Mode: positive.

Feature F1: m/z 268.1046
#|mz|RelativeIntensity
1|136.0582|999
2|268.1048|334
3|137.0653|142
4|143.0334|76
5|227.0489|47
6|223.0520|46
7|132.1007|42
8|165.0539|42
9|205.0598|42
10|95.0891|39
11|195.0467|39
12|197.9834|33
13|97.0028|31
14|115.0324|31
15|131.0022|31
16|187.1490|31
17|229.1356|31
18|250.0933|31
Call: C10H14N5O4+; most likely C10H13N5O4 as [M+H]+. No structure assigned. Class: Purine nucleosides. Confidence 0.86. Elutes at 25 s.
Candidates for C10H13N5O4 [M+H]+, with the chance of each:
Adenosine, Nc1ncnc2c1ncn2C1OC(CO)C(O)C1O 0.26
none of these 0.74

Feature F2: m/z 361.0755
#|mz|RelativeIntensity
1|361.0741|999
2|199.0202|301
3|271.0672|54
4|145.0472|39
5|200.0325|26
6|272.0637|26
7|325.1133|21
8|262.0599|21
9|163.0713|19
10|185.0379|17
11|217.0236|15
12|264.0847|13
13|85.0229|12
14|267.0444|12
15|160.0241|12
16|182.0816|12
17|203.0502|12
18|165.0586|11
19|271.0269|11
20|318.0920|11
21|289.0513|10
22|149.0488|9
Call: Tentatively ascorbyl glucoside, O=C1OC(C(O)CO)C(O)=C1OC1OC(CO)C(O)C(O)C1O or a related isomer (C12H18O11, [M+Na]+). Confidence 0.58. Elutes at 15 s.
Candidates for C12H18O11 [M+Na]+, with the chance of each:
ascorbyl glucoside, O=C1OC(C(O)CO)C(O)=C1OC1OC(CO)C(O)C(O)C1O 0.58
none of these 0.42
Assigned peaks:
361.0741 C12H18NaO11+ (precursor)
271.0672 C8H15O10+ (C4H3NaO lost)
267.0444 C10H12NaO7+ (C2H6O4 lost)
199.0202 C6H8NaO6+
163.0713 C8H12NaO2+

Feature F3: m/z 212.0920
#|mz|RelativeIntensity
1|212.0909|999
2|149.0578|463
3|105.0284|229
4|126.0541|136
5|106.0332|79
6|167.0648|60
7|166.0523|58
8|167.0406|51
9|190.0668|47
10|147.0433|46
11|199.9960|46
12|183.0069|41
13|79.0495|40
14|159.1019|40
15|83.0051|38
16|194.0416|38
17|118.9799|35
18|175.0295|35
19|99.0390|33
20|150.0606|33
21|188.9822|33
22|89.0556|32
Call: Ion formula probably C10H14NO4+. Confidence 0.79. Elutes at 32 s.
Assigned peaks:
212.0909 C10H14NO4+ (precursor)
149.0578 C9H9O2+ (CH5NO2 lost)
147.0433 C9H7O2+ (CH7NO2 lost)

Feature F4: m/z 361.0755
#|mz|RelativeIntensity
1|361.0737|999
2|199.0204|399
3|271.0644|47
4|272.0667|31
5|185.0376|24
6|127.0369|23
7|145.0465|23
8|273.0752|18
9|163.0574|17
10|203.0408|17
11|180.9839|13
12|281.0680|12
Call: Tentatively ascorbyl glucoside, O=C1OC(C(O)CO)C(O)=C1OC1OC(CO)C(O)C(O)C1O or a related isomer (C12H18O11, [M+Na]+). Confidence 0.58. Elutes at 15 s.
Candidates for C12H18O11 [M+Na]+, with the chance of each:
ascorbyl glucoside, O=C1OC(C(O)CO)C(O)=C1OC1OC(CO)C(O)C(O)C1O 0.58
none of these 0.42
Assigned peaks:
361.0737 C12H18NaO11+ (precursor)
271.0644 C8H15O10+ (C4H3NaO lost)
203.0408 C4H11O9+
199.0204 C6H8NaO6+
145.0465 C4H10NaO4+

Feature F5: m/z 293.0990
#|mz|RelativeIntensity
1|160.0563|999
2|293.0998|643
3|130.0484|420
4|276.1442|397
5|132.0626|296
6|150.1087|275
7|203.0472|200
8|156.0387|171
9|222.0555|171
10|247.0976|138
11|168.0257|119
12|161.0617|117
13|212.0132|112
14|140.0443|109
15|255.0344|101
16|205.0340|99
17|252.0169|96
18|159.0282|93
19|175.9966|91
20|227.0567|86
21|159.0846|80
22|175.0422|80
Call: Ion formula probably C10H17N2O8+. Elutes at 19 s.

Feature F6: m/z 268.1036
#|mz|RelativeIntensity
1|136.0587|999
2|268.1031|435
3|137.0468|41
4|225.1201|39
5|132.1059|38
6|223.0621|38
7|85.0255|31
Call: [M+H]+ of C10H13N5O4; probably Adenosine, Nc1ncnc2c1ncn2C1OC(CO)C(O)C1O or a near isomer. A better scan would help confirm this. Confidence 0.71. Elutes at 24 s.
Candidates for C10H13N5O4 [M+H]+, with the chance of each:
Adenosine, Nc1ncnc2c1ncn2C1OC(CO)C(O)C1O 0.44
none of these 0.56

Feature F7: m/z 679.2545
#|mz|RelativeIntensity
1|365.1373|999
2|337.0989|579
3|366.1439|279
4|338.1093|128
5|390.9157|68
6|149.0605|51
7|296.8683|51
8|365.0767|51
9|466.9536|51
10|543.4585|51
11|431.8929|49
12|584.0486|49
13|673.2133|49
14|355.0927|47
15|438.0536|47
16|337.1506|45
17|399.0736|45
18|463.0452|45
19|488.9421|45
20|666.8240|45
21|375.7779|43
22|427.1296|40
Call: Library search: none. Ranked ion formulas (unconfirmed): C40H39O10+ (score 0.17, explains 67%). Elutes at 43 s.

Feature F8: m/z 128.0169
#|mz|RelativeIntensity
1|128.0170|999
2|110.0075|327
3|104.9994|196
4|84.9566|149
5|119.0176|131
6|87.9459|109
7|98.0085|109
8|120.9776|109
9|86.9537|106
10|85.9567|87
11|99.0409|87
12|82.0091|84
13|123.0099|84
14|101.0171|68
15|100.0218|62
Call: The ion is C5H6NOS+. A better scan would help confirm this. Elutes at 13 s.

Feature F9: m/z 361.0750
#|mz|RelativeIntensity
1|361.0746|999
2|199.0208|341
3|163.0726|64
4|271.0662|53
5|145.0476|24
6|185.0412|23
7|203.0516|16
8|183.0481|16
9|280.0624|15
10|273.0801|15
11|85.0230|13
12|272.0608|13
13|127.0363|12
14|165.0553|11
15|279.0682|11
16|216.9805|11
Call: Tentatively ascorbyl glucoside, O=C1OC(C(O)CO)C(O)=C1OC1OC(CO)C(O)C(O)C1O or a related isomer (C12H18O11, [M+Na]+). A better scan would help confirm this. Confidence 0.54. Elutes at 16 s.
Candidates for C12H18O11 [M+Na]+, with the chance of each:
ascorbyl glucoside, O=C1OC(C(O)CO)C(O)=C1OC1OC(CO)C(O)C(O)C1O 0.54
none of these 0.46
Assigned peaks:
361.0746 C12H18NaO11+ (precursor)
273.0801 C8H17O10+ (C4HNaO lost)
271.0662 C8H15O10+ (C4H3NaO lost)
203.0516 C6H12NaO6+
199.0208 C6H8NaO6+
185.0412 C6H10NaO5+
183.0481 C5H11O7+
163.0726 C8H12NaO2+

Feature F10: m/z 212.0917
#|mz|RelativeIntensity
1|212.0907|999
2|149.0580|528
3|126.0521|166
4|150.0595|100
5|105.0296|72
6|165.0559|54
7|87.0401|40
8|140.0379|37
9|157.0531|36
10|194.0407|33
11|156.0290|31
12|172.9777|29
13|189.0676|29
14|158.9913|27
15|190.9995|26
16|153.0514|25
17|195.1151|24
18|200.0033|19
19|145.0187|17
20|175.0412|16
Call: Ion formula probably C10H14NO4+. Confidence 0.60. Elutes at 33 s.
Candidates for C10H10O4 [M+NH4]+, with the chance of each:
2-formyloxyethyl benzoate, O=COCCOC(=O)c1ccccc1 (in silico) 0.15
none of these 0.85
Assigned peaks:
212.0907 C10H14NO4+ (precursor)
156.0290 C6H6NO4+ (C4H8 lost)
149.0580 C9H9O2+ (CH5NO2 lost)

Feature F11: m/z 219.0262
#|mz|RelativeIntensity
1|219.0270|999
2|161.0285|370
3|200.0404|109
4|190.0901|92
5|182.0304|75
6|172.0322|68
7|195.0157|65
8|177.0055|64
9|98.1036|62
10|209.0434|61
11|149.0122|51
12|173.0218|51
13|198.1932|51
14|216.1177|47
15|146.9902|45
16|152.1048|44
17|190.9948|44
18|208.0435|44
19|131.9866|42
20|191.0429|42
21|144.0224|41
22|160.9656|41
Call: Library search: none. No formula scored well. Precursor loses C2H4 to 190.9948, CH2O2 to 173.0218. Elutes at 14 s.

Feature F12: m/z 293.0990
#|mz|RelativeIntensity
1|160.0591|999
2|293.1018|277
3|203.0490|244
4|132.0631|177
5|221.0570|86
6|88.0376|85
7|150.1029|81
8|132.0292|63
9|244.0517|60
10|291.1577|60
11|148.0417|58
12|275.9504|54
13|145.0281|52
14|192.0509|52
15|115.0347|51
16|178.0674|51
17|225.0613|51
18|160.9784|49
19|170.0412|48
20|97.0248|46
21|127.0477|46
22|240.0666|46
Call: [M+H]+ of C10H16N2O8; best candidate, uncertain: EDTA, O=C(O)CN(CCN(CC(=O)O)CC(=O)O)CC(=O)O. Class: Carboxylic acids and derivatives. Confidence 0.58. Elutes at 17 s.
Candidates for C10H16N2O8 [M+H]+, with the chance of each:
EDTA, O=C(O)CN(CCN(CC(=O)O)CC(=O)O)CC(=O)O 0.58
O=COCN(CCN(CC(=O)O)CC(=O)O)COC=O 0.03
none of these 0.39
Assigned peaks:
225.0613 C7H13O8+ (C3H4N2 lost)
221.0570 C10H9N2O4+ (H8O4 lost)
203.0490 C3H11N2O8+ (C7H6 lost)
192.0509 C6H10NO6+
160.0591 C6H10NO4+
145.0281 C9H5O2+
132.0292 C4H6NO4+
88.0376 C3H6NO2+

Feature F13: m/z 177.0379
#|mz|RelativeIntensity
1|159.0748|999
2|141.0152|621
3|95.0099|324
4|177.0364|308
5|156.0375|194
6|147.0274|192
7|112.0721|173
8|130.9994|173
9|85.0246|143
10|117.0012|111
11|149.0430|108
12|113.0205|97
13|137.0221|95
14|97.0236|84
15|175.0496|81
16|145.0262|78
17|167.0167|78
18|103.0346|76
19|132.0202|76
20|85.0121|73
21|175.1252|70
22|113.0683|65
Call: The ion is C6H9O6+. A better scan would help confirm this. Some main peaks are unassigned, so the spectrum may be mixed. Elutes at 16 s.

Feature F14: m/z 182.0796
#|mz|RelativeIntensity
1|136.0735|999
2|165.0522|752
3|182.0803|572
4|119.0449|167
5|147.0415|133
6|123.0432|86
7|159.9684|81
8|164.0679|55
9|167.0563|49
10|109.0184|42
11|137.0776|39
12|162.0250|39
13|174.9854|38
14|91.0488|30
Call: Tyrosine, NC(Cc1ccc(O)cc1)C(=O)O; C9H11NO3, [M+H]+. No standard was run. Class: Carboxylic acids and derivatives. A better scan would help confirm this. Confidence 0.91. Elutes at 22 s.
Candidates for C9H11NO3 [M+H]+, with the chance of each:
Tyrosine, NC(Cc1ccc(O)cc1)C(=O)O 0.91
none of these 0.09
Assigned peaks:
182.0803 C9H12NO3+ (precursor)
165.0522 C9H9O3+ (NH3 lost)
136.0735 C8H10NO+ tyrosine immonium
123.0432 C7H7O2+ (C2H5NO lost)

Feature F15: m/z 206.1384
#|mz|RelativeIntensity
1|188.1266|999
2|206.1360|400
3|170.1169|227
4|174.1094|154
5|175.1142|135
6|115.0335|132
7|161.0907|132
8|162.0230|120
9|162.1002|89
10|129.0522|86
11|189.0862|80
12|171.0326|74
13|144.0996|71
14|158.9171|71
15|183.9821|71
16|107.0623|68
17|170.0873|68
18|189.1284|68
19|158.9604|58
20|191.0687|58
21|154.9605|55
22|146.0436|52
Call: C9H20NO4+; most likely C9H19NO4 as [M+H]+. No structure assigned. Confidence 0.86. Elutes at 28 s.
Candidates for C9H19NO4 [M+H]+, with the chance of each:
Dexpanthenol, CC(C)(CO)C(O)C(=O)NCCCO 0.17
2-(hydroxymethyl)-6-propylpiperidine-3,4,5-triol, CCCC1NC(CO)C(O)C(O)C1O 0.05
none of these 0.78
Assigned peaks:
206.1360 C9H20NO4+ (precursor)
188.1266 C9H18NO3+ (H2O lost)
170.1169 C9H16NO2+ (2 H2O lost)
144.0996 C7H14NO2+ (C2H6O2 lost)

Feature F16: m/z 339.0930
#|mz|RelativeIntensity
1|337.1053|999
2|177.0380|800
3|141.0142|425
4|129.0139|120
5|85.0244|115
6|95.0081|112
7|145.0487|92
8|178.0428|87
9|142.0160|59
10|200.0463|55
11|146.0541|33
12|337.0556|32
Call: Ion formula probably C12H19O11+. Another ion of the same compound would help confirm this. Some main peaks are unassigned, so the spectrum may be mixed. Elutes at 17 s.

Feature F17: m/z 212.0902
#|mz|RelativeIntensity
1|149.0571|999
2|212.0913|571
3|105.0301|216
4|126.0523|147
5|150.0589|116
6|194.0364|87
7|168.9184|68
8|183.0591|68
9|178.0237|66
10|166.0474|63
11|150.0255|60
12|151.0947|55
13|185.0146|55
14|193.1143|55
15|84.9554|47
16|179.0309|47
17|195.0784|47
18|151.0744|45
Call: Ion formula probably C10H14NO4+. Some main peaks are unassigned, so the spectrum may be mixed. Elutes at 27 s.

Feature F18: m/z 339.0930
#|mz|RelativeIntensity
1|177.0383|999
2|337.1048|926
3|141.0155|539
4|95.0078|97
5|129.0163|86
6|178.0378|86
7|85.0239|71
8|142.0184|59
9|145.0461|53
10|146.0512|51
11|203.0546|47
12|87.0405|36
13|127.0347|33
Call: Ion formula probably C12H19O11+. Another ion of the same compound would help confirm this. Some main peaks are unassigned, so the spectrum may be mixed. Elutes at 18 s.

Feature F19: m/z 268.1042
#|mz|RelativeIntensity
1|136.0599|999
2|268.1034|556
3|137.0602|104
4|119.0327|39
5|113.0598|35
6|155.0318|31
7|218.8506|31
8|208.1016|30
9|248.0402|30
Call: [M+H]+ of C10H13N5O4, probably Adenosine, Nc1ncnc2c1ncn2C1OC(CO)C(O)C1O. Confidence 0.75. Elutes at 23 s.
Candidates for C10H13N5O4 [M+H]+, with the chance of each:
Adenosine, Nc1ncnc2c1ncn2C1OC(CO)C(O)C1O 0.75
none of these 0.25

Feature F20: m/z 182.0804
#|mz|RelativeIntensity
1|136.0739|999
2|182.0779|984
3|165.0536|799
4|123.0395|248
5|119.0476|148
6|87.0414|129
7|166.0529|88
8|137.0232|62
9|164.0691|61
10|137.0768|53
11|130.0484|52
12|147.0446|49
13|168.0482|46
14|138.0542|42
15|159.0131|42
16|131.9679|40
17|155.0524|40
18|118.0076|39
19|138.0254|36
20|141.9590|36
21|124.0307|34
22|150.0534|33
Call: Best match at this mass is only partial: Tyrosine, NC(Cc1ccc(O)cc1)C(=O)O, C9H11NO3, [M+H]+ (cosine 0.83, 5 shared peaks). Ranked ion formulas (unconfirmed): C9H12NO3+ (score 0.94, explains 54%). The first would be C9H11NO3 as [M+H]+. If C9H12NO3+: fragment formulas: 165.0536 C9H9O3+, 164.0691 C9H10NO2+, 147.0446 C9H7O2+, 138.0542 C7H8NO2+, 137.0232 C7H5O3+, 136.0739 C8H10NO+, 130.0484 C5H8NO3+, 119.0476 C8H7O+. Precursor loses NH3 to 165.0536, CH2O2 to 136.0739. Elutes at 20 s.

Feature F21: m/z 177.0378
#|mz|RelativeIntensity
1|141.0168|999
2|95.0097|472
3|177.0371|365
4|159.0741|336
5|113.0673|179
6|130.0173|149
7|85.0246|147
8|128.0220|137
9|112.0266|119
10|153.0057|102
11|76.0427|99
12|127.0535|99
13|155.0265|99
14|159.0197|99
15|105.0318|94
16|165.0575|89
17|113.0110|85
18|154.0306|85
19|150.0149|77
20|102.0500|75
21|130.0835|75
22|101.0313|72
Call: The ion is C6H9O6+. A better scan would help confirm this. Some main peaks are unassigned, so the spectrum may be mixed. Elutes at 19 s.

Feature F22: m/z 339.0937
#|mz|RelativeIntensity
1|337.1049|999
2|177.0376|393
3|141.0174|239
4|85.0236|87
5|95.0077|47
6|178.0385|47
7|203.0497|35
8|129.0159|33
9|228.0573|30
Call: Ion formula probably C12H19O11+. Another ion of the same compound would help confirm this. Some main peaks are unassigned, so the spectrum may be mixed. Elutes at 19 s.

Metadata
Species: Homo sapiens
Mass spectrometer: maXis
Study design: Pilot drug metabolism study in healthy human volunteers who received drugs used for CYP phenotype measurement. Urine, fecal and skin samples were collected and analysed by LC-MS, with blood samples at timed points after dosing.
This injection: material: skin; clinical group: healthy
Dataset: DrugMetabolism
Accession: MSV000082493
